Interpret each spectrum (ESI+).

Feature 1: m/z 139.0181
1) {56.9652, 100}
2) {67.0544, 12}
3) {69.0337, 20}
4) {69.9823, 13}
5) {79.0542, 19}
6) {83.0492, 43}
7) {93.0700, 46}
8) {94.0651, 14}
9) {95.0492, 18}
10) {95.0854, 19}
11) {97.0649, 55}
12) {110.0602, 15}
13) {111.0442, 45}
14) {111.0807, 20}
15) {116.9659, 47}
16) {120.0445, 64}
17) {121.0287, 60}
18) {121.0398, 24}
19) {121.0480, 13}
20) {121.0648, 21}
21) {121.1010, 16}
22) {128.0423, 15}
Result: Reads as calcium adduct ion (CaC4H7N2O+). A better scan would help confirm this. Estimated probability 0.77. Retention 4.7 min.

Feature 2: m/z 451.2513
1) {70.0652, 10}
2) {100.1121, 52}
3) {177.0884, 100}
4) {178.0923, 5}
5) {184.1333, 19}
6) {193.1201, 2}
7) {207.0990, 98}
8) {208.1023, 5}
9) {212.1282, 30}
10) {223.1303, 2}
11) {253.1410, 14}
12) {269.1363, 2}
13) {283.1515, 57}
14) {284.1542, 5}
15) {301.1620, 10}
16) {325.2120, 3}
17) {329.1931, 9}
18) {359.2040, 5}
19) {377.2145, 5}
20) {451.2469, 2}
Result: Small ions: 100.1121 C6H14N+, 70.0652 C4H8N+. Retention 4.6 min.

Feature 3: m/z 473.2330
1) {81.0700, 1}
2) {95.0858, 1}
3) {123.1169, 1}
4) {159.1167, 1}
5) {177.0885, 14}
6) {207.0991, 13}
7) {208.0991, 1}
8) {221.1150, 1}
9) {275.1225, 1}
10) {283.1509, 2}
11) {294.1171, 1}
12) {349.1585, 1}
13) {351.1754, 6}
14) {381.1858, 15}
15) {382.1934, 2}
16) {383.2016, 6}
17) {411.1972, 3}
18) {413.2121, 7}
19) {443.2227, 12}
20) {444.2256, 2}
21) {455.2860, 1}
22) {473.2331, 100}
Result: Tentative composition C17H34N6NaO8+. Estimated probability 0.67. Retention 4.6 min.
Annotated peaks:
  473.2331 C17H34N6NaO8+ precursor
  443.2227 C16H32N6NaO7+
  413.2121 C15H30N6NaO6+
  411.1972 C15H28N6NaO6+
  383.2016 C14H28N6NaO5+
  382.1934 C13H28N5O8+
  381.1858 C14H26N6NaO5+
  349.1585 C12H26N2NaO8+
  159.1167 C12H15+
  123.1169 C9H15+
  95.0858 C7H11+
  81.0700 C6H9+

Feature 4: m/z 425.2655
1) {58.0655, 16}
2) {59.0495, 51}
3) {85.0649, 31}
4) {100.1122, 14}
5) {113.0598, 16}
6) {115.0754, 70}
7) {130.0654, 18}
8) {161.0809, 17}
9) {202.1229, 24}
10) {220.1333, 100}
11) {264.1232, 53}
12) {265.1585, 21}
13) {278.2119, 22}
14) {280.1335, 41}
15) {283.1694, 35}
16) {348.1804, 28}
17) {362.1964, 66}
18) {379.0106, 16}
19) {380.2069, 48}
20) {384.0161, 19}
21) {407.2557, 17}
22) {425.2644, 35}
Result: Mass differences fit H2O to 407.2557, C2H7N to 380.2069. Tentative formulas, best first: C22H37N2O6+ (score 0.79, explains 87%). Top candidate: [M+H]+ of C22H36N2O6. If C22H37N2O6+: peaks explained: 407.2557 C22H35N2O5+, 380.2069 C20H30NO6+, 362.1964 C20H28NO5+, 348.1804 C19H26NO5+, 283.1694 C19H23O2+, 278.2119 C17H28NO2+, 265.1585 C19H21O+, 264.1232 C14H18NO4+, 220.1333 C13H18NO2+, 202.1229 C13H16NO+, 161.0809 C7H13O4+, 130.0654 C9H8N+, 115.0754 C6H11O2+, 113.0598 C6H9O2+, 100.1122 C6H14N+, 85.0649 C5H9O+, 59.0495 C3H7O+, 58.0655 C3H8N+. Retention 4.8 min.

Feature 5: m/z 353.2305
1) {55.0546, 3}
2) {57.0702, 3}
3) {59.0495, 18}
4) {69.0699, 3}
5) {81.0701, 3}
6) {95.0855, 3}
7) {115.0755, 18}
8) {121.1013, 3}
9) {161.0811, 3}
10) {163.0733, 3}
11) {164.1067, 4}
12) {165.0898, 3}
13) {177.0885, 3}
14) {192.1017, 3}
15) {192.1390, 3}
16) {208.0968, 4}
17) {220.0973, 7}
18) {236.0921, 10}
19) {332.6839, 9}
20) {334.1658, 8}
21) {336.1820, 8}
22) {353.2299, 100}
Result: Tentative composition C18H34NaO5+. A better scan would help confirm this. Estimated probability 0.76. Retention 4.7 min.
Annotated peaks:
  353.2299 C18H34NaO5+ precursor
  177.0885 C9H14NaO2+
  163.0733 C8H12NaO2+
  161.0811 C7H13O4+
  121.1013 C9H13+
  115.0755 C6H11O2+
  95.0855 C7H11+
  81.0701 C6H9+
  69.0699 C5H9+
  59.0495 C3H7O+
  57.0702 C4H9+
  55.0546 C4H7+

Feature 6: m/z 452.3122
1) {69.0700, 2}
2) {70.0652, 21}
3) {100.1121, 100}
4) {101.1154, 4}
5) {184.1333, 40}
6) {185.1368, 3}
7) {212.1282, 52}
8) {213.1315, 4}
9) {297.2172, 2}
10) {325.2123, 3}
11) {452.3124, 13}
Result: Likely formula C24H41N3O5 ([M+H]+, ion C24H42N3O5+). Likely class: Peptidomimetics. Estimated probability 0.81. Retention 4.8 min.
Annotated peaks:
  452.3124 C24H42N3O5+ precursor
  212.1282 C11H18NO3+
  184.1333 C10H18NO2+
  100.1121 C6H14N+
  70.0652 C4H8N+

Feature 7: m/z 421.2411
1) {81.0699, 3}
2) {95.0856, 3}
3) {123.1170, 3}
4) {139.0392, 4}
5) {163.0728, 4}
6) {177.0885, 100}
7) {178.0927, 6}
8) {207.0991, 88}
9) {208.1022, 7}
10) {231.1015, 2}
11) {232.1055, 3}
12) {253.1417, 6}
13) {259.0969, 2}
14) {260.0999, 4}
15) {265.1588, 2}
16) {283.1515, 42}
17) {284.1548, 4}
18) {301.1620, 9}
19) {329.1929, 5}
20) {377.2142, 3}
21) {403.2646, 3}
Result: Likely COCOCN(COC)c1nc(N(COC)COC)nc(N(COC)COC)n1 (C16H32N6O7, [M+H]+). Likely class: Organonitrogen compounds. Estimated probability 0.75. Retention 4.7 min.
Annotated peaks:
  329.1929 C13H25N6O4+
  301.1620 C11H21N6O4+
  207.0991 C8H11N6O+
  177.0885 C7H9N6+
  163.0728 C6H7N6+
  139.0392 C7H7O3+
Chance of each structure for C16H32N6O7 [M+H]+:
  COCOCN(COC)c1nc(N(COC)COC)nc(N(COC)COC)n1, p=75%
  other, p=25%

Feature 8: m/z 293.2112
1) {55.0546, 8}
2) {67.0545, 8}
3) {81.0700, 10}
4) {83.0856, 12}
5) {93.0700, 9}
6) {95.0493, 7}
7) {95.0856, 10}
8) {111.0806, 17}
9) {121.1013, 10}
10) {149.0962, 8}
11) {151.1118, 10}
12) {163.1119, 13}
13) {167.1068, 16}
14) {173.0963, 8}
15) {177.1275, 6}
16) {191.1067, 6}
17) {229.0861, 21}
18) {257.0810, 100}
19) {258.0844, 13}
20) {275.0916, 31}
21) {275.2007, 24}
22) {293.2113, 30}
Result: Composition C18H29O3+; not identified further. Retention 4.8 min.

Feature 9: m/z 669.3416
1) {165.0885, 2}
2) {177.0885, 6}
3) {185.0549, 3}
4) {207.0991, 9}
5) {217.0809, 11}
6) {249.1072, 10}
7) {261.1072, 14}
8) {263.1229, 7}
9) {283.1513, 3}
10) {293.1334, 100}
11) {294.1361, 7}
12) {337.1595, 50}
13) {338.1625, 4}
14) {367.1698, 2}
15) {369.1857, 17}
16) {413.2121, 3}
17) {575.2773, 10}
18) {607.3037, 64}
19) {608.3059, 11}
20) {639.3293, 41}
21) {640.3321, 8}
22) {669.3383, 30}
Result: Tentative composition C24H46N12NaO9+. Estimated probability 0.68. Retention 4.8 min.
Annotated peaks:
  669.3383 C24H46N12NaO9+ precursor
  639.3293 C23H44N12NaO8+
  607.3037 C22H40N12NaO7+
  263.1229 C9H16N6NaO2+
  261.1072 C9H14N6NaO2+
  249.1072 C8H14N6NaO2+
  217.0809 C7H10N6NaO+
Chance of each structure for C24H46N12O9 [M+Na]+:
  COCN(COC)c1nc(NCOCNc2nc(N(COC)COC)nc(N(COC)COC)n2)nc(N(COC)COC)n1, p=18%
  other, p=82%

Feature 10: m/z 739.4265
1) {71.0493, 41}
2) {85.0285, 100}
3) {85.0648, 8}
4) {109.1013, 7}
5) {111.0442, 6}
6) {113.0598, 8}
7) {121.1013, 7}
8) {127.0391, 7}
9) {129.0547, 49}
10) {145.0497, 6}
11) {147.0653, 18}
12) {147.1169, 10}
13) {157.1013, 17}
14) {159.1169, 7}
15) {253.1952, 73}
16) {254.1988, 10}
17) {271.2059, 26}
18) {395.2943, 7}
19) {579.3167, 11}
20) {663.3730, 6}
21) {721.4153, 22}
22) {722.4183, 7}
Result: Tentatively CC1OC(OC2C(OC3CCC4(C)C(=CCC5C4CCC4(C)C5CC5OC6(CCC(CO)CO6)C(C)C54)C3)OC(CO)C(O)C2O)C(O)C(O)C1O or a related isomer (C39H62O13, [M+H]+). Likely class: Steroids and steroid derivatives. Estimated probability 0.52. Retention 4.6 min.
Annotated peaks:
  721.4153 C39H61O12+
  663.3730 C36H55O11+
  579.3167 C31H47O10+
  395.2943 C27H39O2+
  271.2059 C19H27O+
  253.1952 C19H25+
  159.1169 C12H15+
  157.1013 C12H13+
  147.1169 C11H15+
  147.0653 C6H11O4+
  145.0497 C6H9O4+
  129.0547 C6H9O3+
  127.0391 C6H7O3+
  121.1013 C9H13+
  113.0598 C6H9O2+
  111.0442 C6H7O2+
  109.1013 C8H13+
  85.0648 C5H9O+
  85.0285 C4H5O2+
  71.0493 C4H7O+

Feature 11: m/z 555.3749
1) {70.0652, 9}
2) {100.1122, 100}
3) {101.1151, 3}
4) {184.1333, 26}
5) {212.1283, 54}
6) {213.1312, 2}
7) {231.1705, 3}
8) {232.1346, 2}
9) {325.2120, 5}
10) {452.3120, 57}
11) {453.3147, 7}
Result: Likely formula C28H50N4O7 ([M+H]+, ion C28H51N4O7+). Estimated probability 0.86. Retention 4.8 min.
Annotated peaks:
  452.3120 C24H42N3O5+
  325.2120 C17H29N2O4+
  212.1283 C11H18NO3+
  184.1333 C10H18NO2+
  100.1122 C6H14N+
  70.0652 C4H8N+

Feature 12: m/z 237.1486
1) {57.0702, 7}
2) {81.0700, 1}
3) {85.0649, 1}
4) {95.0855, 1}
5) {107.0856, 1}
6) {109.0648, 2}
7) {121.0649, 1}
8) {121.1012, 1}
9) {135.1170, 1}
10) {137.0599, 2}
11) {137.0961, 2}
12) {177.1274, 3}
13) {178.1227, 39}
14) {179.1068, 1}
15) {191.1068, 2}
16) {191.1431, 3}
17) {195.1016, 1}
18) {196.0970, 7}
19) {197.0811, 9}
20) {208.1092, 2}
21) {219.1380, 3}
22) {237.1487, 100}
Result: Likely formula C14H20O3 ([M+H]+, ion C14H21O3+). Retention 4.8 min.

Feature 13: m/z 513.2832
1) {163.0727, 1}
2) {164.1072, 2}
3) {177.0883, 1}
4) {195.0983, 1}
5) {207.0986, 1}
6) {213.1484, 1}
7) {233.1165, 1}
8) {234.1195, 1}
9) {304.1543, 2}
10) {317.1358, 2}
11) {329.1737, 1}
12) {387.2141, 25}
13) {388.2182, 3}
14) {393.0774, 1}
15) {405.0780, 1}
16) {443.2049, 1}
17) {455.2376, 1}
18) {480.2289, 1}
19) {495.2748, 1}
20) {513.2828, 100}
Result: Likely formula C28H42O7 ([M+Na]+, ion C28H42NaO7+). Estimated probability 0.76. Retention 4.8 min.
Annotated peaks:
  513.2828 C28H42NaO7+ precursor
  387.2141 C21H32NaO5+
  317.1358 C16H22NaO5+
  177.0883 C9H14NaO2+
  163.0727 C8H12NaO2+

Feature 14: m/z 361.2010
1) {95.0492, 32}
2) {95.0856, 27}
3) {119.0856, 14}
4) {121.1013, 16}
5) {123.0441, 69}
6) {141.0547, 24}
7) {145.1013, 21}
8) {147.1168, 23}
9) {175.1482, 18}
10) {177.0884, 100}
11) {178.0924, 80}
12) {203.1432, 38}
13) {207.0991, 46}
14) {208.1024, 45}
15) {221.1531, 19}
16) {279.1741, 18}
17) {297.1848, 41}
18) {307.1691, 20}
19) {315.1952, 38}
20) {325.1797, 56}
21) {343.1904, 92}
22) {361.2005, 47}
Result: Likely formula C21H28O5 ([M+H]+, ion C21H29O5+). Estimated probability 0.75. Retention 4.7 min.
Annotated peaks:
  361.2005 C21H29O5+ precursor
  343.1904 C21H27O4+
  325.1797 C21H25O3+
  315.1952 C20H27O3+
  307.1691 C21H23O2+
  297.1848 C20H25O2+
  279.1741 C20H23O+
  221.1531 C14H21O2+
  203.1432 C14H19O+
  175.1482 C13H19+
  147.1168 C11H15+
  145.1013 C11H13+
  141.0547 C7H9O3+
  123.0441 C7H7O2+
  121.1013 C9H13+
  119.0856 C9H11+
  95.0856 C7H11+
  95.0492 C6H7O+

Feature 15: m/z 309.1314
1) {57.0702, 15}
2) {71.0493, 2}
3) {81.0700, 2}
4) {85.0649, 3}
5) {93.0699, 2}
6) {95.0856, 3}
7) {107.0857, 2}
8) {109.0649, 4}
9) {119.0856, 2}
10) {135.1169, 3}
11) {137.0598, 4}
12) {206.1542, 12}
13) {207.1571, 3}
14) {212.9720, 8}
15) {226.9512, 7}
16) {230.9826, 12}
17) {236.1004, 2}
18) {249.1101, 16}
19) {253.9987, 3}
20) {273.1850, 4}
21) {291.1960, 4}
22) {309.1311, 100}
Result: Tentative composition C14H22NaO6+. Retention 4.7 min.

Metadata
Organism: Alternaria
Mass spectrometer: Q Exactive
Sample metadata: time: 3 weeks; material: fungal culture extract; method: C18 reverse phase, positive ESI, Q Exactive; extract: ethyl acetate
Dataset: Chemical and Genetic Fungal Diversity
Keywords: LCMS, ALTERNARIA
Repository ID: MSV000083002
